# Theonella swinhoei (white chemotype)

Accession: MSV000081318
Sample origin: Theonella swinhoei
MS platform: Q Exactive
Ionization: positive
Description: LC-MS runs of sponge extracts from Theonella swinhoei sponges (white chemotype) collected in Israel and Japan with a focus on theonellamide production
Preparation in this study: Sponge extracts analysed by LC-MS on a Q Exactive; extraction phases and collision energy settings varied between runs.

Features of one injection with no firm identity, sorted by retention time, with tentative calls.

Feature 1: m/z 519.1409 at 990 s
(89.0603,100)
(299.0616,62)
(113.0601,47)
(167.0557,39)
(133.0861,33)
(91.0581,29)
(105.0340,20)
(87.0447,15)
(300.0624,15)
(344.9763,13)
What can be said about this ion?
Likely metal adduct ion. (p = 0.79)

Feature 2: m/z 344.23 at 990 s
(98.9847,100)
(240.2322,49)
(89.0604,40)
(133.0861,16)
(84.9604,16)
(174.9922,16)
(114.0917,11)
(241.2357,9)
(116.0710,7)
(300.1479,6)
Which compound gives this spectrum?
Low-mass fragments fit 133.0861 C6H13O3+, 116.0710 C5H10NO2+, 114.0917 C6H12NO+, 89.0604 C4H9O2+.

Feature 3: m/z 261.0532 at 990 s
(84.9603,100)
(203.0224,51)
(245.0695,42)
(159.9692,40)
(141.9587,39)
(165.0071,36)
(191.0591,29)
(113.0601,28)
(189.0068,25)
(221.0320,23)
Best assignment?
Reads as calcium adduct ion (CaC5H18N2O5Cl+). (p = 0.59)

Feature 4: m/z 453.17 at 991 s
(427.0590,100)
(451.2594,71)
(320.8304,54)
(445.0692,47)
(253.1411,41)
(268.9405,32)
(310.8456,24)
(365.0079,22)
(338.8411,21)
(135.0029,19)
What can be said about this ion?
Not annotated.

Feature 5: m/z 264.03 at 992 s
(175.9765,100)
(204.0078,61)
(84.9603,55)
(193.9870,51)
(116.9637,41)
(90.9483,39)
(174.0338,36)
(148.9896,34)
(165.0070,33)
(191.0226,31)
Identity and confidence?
Reads as iron adduct ion (FeC9H15NO3Na+). (p = 0.86)

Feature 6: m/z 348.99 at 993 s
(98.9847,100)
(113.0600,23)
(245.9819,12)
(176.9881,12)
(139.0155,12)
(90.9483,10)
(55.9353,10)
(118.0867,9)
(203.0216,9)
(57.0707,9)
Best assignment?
Low-mass fragments fit 118.0867 C5H12NO2+, 113.0600 C6H9O2+, 57.0707 C4H9+.

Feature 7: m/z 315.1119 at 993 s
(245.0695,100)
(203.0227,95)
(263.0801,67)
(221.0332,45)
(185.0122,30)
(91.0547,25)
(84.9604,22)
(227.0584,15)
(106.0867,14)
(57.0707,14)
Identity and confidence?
Likely metal adduct ion. (p = 0.51)

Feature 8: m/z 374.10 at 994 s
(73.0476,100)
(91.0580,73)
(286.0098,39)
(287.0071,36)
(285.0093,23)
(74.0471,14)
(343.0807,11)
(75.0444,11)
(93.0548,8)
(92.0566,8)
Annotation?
Likely metal adduct ion. (p = 0.53)
